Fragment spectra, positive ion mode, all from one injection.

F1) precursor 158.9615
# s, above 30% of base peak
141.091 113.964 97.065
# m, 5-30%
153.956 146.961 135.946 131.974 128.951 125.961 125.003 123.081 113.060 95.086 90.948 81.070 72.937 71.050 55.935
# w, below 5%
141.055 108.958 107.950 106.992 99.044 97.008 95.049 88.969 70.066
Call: Reads as inorganic or metal-containing ion. Retention time: 0.6 min.

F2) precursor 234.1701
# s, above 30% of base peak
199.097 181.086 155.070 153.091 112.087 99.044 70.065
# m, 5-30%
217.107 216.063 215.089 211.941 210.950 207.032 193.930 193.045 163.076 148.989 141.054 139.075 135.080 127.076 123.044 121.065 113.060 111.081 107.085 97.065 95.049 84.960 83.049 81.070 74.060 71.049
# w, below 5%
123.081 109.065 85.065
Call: Best ion formula, uncertain: C11H24NO4+. This scan alone may not settle the call. Retention time: 0.6 min.

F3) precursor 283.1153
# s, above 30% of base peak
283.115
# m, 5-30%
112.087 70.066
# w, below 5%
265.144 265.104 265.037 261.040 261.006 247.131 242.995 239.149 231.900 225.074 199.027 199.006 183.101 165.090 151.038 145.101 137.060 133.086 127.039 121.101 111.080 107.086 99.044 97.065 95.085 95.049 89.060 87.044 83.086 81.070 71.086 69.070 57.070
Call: Fragments with one fitting formula: 112.087 C5H10N3+, 99.044 C5H7O2+, 89.060 C4H9O2+, 81.070 C6H9+, 70.066 C4H8N+. Often a marker: 89.060 (polyethylene glycol unit), 70.066 (proline immonium); isomers are possible. Candidate ion formulas, none certain: C10H15N6O4+, score 0.73. The first would be C10H14N6O4 as [M+H]+. Retention time: 0.6 min.

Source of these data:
Organism: Homo sapiens
Acquired on: Q Exactive
Extract: ethanol-water (9:1)
Clinical group: healthy
Method: C18 positive ESI, Q Exactive
Material: nasal cavity
Study: Amerindians UrbanizationGradient
Accession: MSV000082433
